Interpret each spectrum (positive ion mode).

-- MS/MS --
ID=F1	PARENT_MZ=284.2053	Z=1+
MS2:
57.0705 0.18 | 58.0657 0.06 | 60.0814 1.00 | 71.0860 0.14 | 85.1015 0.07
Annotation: Tentative composition C12H30NO6+. This spectrum alone may not be enough to confirm it. The spectrum may be mixed. Eluted at 2.0 min. Collision energy 35.
Peaks: m/z 85.1015 C6H13+ | m/z 71.0860 C5H11+ | m/z 57.0705 C4H9+

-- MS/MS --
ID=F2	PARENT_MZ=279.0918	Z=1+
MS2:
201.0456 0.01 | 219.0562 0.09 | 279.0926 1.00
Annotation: The ion is C18H16OP+. Eluted at 2.6 min. Collision energy 35.

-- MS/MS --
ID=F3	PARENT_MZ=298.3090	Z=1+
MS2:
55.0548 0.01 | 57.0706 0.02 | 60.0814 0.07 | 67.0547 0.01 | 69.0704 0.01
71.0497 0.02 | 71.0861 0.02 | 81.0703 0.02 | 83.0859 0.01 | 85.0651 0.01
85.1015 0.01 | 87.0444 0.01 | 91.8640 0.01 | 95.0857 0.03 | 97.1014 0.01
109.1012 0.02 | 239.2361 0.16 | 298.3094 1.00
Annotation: Likely formula C19H40NO ([M]+, ion C19H40NO+). Eluted at 3.1 min. Collision energy 35.
Peaks: m/z 298.3094 precursor | m/z 239.2361 C16H31O+ | m/z 109.1012 C8H13+ | m/z 95.0857 C7H11+ | m/z 85.1015 C6H13+ | m/z 85.0651 C5H9O+ | m/z 83.0859 C6H11+ | m/z 81.0703 C6H9+ | m/z 71.0861 C5H11+ | m/z 71.0497 C4H7O+ | m/z 69.0704 C5H9+ | m/z 67.0547 C5H7+ | m/z 60.0814 C3H10N+ | m/z 57.0706 C4H9+
Candidates for C19H40NO [M]+, with the chance of each: CCCCCCCCCCCCC(=O)CCC[N+](C)(C)C (in silico) 0.15 | trimethyl(5-oxohexadecyl)azanium, CCCCCCCCCCCC(=O)CCCC[N+](C)(C)C 0.05 | none of these 0.80

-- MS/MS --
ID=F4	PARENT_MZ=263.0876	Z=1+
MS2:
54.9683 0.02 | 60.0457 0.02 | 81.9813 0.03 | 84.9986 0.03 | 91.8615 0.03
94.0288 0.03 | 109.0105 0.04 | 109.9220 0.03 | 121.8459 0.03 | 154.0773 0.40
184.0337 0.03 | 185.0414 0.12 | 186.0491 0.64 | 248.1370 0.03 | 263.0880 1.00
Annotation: Tentatively triphenylsulfonium, c1ccc([S+](c2ccccc2)c2ccccc2)cc1 or a related isomer (C18H15S, [M]+). Eluted at 2.5 min. Collision energy 35.
Peaks: m/z 263.0880 precursor | m/z 186.0491 C12H10S+• | m/z 185.0414 C12H9S+ | m/z 154.0773 C12H10+• | m/z 109.0105 C6H5S+
Candidates for C18H15S [M]+, with the chance of each: triphenylsulfonium, c1ccc([S+](c2ccccc2)c2ccccc2)cc1 0.49 | none of these 0.51

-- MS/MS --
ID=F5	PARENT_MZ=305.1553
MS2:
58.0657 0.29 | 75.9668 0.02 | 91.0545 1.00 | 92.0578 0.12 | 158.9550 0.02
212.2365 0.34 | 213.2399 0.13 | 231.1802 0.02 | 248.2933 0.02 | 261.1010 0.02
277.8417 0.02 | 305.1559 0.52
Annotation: Likely Hexaethylene glycol, OCCOCCOCCOCCOCCOCCO (C12H26O7, [M+Na]+). Class: Organooxygen compounds. This ion alone may not settle the call. The spectrum may be mixed. Eluted at 2.6 min. Collision energy 35.
Peaks: m/z 305.1559 precursor | m/z 91.0545 C7H7+

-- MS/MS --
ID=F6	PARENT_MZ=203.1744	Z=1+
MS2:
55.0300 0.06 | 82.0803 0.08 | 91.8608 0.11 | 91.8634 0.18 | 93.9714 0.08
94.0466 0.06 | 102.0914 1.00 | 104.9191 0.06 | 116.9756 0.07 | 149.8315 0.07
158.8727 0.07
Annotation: The ion at 102.0914 would be the monomer if this is a proton-bound dimer. Formula candidates: C10H23N2O2+ 0.16. Eluted at 3.0 min. Collision energy 35.

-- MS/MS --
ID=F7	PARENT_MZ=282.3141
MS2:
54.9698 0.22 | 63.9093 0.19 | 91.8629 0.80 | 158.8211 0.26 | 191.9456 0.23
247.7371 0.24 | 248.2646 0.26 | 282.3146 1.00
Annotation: The ion is C19H40N+. This scan alone may not settle the call. Some main peaks are unassigned, so the spectrum may be mixed. Eluted at 2.3 min. Collision energy 35.

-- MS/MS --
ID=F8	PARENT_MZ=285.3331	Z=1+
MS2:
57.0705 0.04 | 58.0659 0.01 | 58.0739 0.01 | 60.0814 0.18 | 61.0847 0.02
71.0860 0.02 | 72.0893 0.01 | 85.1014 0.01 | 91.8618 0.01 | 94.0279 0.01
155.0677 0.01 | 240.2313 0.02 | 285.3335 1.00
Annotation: Likely formula C19H42N ([M]+, ion C19H42N+). Class: Organonitrogen compounds. The selected precursor is its M+1 isotope peak. Eluted at 2.4 min. Collision energy 35.

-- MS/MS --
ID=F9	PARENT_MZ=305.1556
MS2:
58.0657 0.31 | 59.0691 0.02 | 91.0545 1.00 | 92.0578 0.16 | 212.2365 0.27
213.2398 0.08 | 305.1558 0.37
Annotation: Likely Hexaethylene glycol, OCCOCCOCCOCCOCCOCCO (C12H26O7, [M+Na]+). Class: Organooxygen compounds. This ion alone may not settle the call. The spectrum may be mixed. Eluted at 1.7 min. Collision energy 35.
Peaks: m/z 305.1558 precursor | m/z 91.0545 C7H7+

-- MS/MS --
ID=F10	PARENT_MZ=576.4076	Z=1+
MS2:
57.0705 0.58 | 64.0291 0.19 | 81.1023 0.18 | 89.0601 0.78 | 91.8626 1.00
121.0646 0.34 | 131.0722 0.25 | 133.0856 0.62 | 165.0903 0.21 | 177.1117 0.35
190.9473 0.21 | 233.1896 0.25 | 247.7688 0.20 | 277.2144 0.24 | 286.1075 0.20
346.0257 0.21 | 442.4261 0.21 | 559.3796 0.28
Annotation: Tentative composition C30H58NO9+. Eluted at 2.6 min. Collision energy 35.
Peaks: m/z 442.4261 C27H56NO3+ | m/z 233.1896 C16H25O+ | m/z 177.1117 C8H17O4+ | m/z 165.0903 C10H13O2+ | m/z 133.0856 C6H13O3+ | m/z 121.0646 C8H9O+ | m/z 89.0601 C4H9O2+ | m/z 57.0705 C4H9+

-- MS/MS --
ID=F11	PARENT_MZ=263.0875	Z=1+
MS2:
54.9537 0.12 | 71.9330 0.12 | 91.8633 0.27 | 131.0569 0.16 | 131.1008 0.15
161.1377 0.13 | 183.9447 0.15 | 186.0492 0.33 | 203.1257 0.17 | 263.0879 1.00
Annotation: Tentative composition C18H15S+. This scan alone may not settle the call. Eluted at 3.0 min. Collision energy 35.

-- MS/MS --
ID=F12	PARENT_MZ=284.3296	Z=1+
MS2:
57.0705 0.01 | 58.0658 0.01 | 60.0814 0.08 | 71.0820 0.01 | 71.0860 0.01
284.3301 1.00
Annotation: Likely formula C19H42N ([M]+, ion C19H42N+). Class: Organonitrogen compounds. Eluted at 3.1 min. Collision energy 35.
Peaks: m/z 284.3301 precursor | m/z 71.0860 C5H11+ | m/z 60.0814 C3H10N+ | m/z 58.0658 C3H8N+ | m/z 57.0705 C4H9+
Candidates for C19H42N [M]+, with the chance of each: cetrimonium, CCCCCCCCCCCCCCCC[N+](C)(C)C 0.30 | trimethyl(4,8,12-trimethyltridecyl)azanium, CC(C)CCCC(C)CCCC(C)CCC[N+](C)(C)C 0.04 | none of these 0.66

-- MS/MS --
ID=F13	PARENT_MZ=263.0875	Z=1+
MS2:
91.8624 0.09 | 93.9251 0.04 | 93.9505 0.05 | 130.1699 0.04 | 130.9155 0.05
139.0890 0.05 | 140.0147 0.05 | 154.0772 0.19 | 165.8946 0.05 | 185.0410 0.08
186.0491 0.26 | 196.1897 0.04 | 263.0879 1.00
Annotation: [M]+ of C18H15S; best candidate, uncertain: triphenylsulfonium, c1ccc([S+](c2ccccc2)c2ccccc2)cc1. This scan alone may not settle the call. Eluted at 2.0 min. Collision energy 35.
Peaks: m/z 263.0879 precursor | m/z 186.0491 C12H10S+• | m/z 185.0410 C12H9S+ | m/z 154.0772 C12H10+•
Candidates for C18H15S [M]+, with the chance of each: triphenylsulfonium, c1ccc([S+](c2ccccc2)c2ccccc2)cc1 0.66 | none of these 0.34

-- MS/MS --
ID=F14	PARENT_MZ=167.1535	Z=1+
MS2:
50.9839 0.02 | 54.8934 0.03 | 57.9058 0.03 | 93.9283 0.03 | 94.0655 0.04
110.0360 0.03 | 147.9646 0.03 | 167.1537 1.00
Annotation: The ion is C10H19N2+. This scan alone may not settle the call. Eluted at 2.4 min. Collision energy 35.

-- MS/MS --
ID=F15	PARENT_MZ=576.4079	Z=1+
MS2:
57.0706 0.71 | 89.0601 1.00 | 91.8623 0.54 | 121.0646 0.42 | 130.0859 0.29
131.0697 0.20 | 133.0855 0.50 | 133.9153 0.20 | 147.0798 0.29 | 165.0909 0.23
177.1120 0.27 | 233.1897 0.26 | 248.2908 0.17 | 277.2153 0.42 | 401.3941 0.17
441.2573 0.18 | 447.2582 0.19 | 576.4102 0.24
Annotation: Tentative composition C30H58NO9+. This scan alone may not settle the call. Eluted at 1.8 min. Collision energy 35.
Peaks: m/z 576.4102 precursor | m/z 447.2582 C22H39O9+ | m/z 277.2153 C18H29O2+ | m/z 233.1897 C16H25O+ | m/z 177.1120 C8H17O4+ | m/z 165.0909 C10H13O2+ | m/z 147.0798 C10H11O+ | m/z 133.0855 C6H13O3+ | m/z 131.0697 C6H11O3+ | m/z 121.0646 C8H9O+ | m/z 89.0601 C4H9O2+ | m/z 57.0706 C4H9+

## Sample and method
Instrument: Thermo Q Exactive Orbitrap
Sample: method: HILIC, positive ion mode; run type: blank
Project: Metabolomic analysis of Axon Regeneration in Xenopus laevis Tectum
